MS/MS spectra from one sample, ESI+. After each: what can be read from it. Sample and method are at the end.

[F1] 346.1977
strong (>30%): 72.0810 [C4H10N+] 86.0965 [C5H12N+] 129.1024 [C6H13N2O+]
medium (5-30%): 60.0448 [C2H6NO+] 70.0654 [C4H8N+] 74.0603 [C3H8NO+] 84.0445 [C4H6NO+] 84.0808 [C5H10N+] 105.0660 [C3H9N2O2+] 110.0714 [C5H8N3+] 143.1181 [C7H15N2O+] 173.1286 [C8H17N2O2+] 185.1650 [C10H21N2O+] 201.1236 [C9H17N2O3+] 213.1596 [C11H21N2O2+]
weak (<5%): 130.0501 [C5H8NO3+] 148.0607 [C5H10NO4+] 159.0762 [C6H11N2O3+] 159.1127 [C7H15N2O2+] 169.1335 [C9H17N2O+] 171.1127 [C8H15N2O2+] 189.1239 [C8H17N2O3+] 216.0979 [C8H14N3O4+] 232.1400
-> Likely formula C15H27N3O6 ([M+H]+, ion C15H28N3O6+). This scan alone may not settle the call. (p = 0.88). RT 0.6 min.

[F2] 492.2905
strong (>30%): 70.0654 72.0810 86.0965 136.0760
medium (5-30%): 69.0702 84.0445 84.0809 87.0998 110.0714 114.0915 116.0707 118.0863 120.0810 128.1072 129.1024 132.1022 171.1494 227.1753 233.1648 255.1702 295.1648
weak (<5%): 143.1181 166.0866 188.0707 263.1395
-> By mass alone: 171.1494 C9H19N2O+, 136.0760 C8H10NO+, 132.1022 C6H14NO2+, 129.1024 C6H13N2O+, 128.1072 C7H14NO+, 120.0810 C8H10N+, 118.0863 C5H12NO2+, 116.0707 C5H10NO2+, 114.0915 C6H12NO+, 110.0714 C5H8N3+, 86.0965 C5H12N+, 84.0809 C5H10N+, 84.0445 C4H6NO+, 72.0810 C4H10N+, 70.0654 C4H8N+, 69.0702 C5H9+. RT 2.8 min.

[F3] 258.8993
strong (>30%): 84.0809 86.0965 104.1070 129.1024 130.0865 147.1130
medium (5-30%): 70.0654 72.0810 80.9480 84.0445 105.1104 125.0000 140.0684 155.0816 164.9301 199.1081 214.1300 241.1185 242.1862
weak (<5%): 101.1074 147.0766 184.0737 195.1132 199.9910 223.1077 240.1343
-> Unknown. RT 0.2 min.

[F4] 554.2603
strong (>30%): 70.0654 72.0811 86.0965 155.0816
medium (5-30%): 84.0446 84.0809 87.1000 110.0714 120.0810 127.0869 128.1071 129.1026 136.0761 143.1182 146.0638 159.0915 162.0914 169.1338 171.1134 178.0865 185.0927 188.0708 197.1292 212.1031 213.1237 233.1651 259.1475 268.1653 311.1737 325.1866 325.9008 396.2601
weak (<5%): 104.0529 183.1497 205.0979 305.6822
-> By mass alone: 171.1134 C8H15N2O2+, 169.1338 C9H17N2O+, 159.0915 C10H11N2+, 155.0816 C7H11N2O2+, 143.1182 C7H15N2O+, 136.0761 C8H10NO+, 129.1026 C6H13N2O+, 128.1071 C7H14NO+, 127.0869 C6H11N2O+, 120.0810 C8H10N+, 110.0714 C5H8N3+, 86.0965 C5H12N+, 84.0809 C5H10N+, 84.0446 C4H6NO+, 72.0811 C4H10N+, 70.0654 C4H8N+. Candidate ion formulas, none certain: C28H36N5O7+ (94% of fragment height). RT 2.9 min.

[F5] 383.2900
strong (>30%): 194.1180 [C11H16NO2+] 212.1281 [C11H18NO3+]
medium (5-30%): 71.0858 [C5H11+] 90.9765 95.0855 [C7H11+] 121.1013 [C9H13+] 123.1167 [C9H15+] 134.0965 [C9H12N+] 148.1123 [C10H14N+] 152.8206 166.1226 [C10H16NO+] 167.1065 [C10H15O2+] 176.1070 [C11H14NO+] 195.1212 295.8587 361.4161
weak (<5%): 74.9221 81.0697 [C6H9+] 118.9158 134.8620 137.1697 149.0962 [C10H13O+] 173.0104 177.0274
-> Likely formula C21H35NO4 ([M+NH4]+, ion C21H39N2O4+). (p = 0.86). RT 6.3 min.

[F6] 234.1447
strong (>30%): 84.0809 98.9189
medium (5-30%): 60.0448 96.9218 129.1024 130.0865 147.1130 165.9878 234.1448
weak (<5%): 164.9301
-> Ion formula probably C9H20N3O4+. This ion alone may not settle the call. RT 0.2 min.

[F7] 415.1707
strong (>30%): 72.0810 [C4H10N+] 86.0965 [C5H12N+] 129.1024 [C6H13N2O+] 185.1288 [C9H17N2O2+]
medium (5-30%): 70.0654 [C4H8N+] 84.0809 [C5H10N+] 102.0550 [C4H8NO2+] 120.0810 [C8H10N+] 143.1183 [C7H15N2O+] 157.0972 [C7H13N2O2+] 157.1335 [C8H17N2O+] 166.0863 [C9H12NO2+] 173.0922 [C7H13N2O3+] 175.1078 [C7H15N2O3+] 228.1344 229.1547 [C11H21N2O3+] 232.1296 242.1498 247.1293 [C10H19N2O5+] 253.1184 [C12H17N2O4+] 277.1182 [C14H17N2O4+] 313.2234 341.2182
weak (<5%): 60.0449 [C2H6NO+] 84.0445 [C4H6NO+] 171.1128 [C8H15N2O2+] 295.1290 [C14H19N2O5+]
-> Ion formula probably C18H27N2O9+. (p = 0.64). RT 1.8 min.

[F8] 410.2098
strong (>30%): 86.0965 [C5H12N+] 120.0810 [C8H10N+] 203.1183 [C12H15N2O+] 217.1372 [C10H21N2OS+] 219.1493 [C13H19N2O+] 251.1212 [C13H19N2OS+]
medium (5-30%): 56.0499 [C3H6N+] 70.0654 [C4H8N+] 72.0810 [C4H10N+] 104.0528 [C4H10NS+] 121.0844 129.1024 [C6H13N2O+] 130.0655 [C9H8N+] 132.0811 [C9H10N+] 158.0965 [C11H12N+] 159.0917 [C10H11N2+] 160.0950 166.0865 [C9H12NO2+] 169.1338 [C9H17N2O+] 170.0604 172.1153 [C9H18NS+] 204.1213 245.1321 279.1158 [C14H19N2O2S+]
weak (<5%): 199.0872 [C12H11N2O+] 252.1257
-> Tentatively Met-Leu-Phe acetate salt, CSCCC(N)C(=O)NC(CC(C)C)C(=O)NC(Cc1ccccc1)C(=O)O or a related isomer (C20H31N3O4S, [M+H]+). (p = 0.52). RT 3.0 min.

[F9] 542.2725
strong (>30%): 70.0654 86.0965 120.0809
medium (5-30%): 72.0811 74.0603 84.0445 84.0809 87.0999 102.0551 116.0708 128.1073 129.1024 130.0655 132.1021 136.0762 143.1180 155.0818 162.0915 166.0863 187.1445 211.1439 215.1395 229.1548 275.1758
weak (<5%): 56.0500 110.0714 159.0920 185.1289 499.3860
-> By mass alone: 155.0818 C7H11N2O2+, 143.1180 C7H15N2O+, 136.0762 C8H10NO+, 132.1021 C6H14NO2+, 130.0655 C9H8N+, 129.1024 C6H13N2O+, 128.1073 C7H14NO+, 120.0809 C8H10N+, 116.0708 C5H10NO2+, 102.0551 C4H8NO2+, 86.0965 C5H12N+, 84.0809 C5H10N+, 84.0445 C4H6NO+, 74.0603 C3H8NO+, 72.0811 C4H10N+, 70.0654 C4H8N+. RT 3.0 min.

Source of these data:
Organism: Bifidobacterium longum
MS platform: Q Exactive
Preparation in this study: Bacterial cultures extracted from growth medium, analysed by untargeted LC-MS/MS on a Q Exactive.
Sample: treatment: bile acids added; strain: G000007525 | Bifidobacterium longum subsp. longum 44B; time: 0 h; material: bacterial culture
Data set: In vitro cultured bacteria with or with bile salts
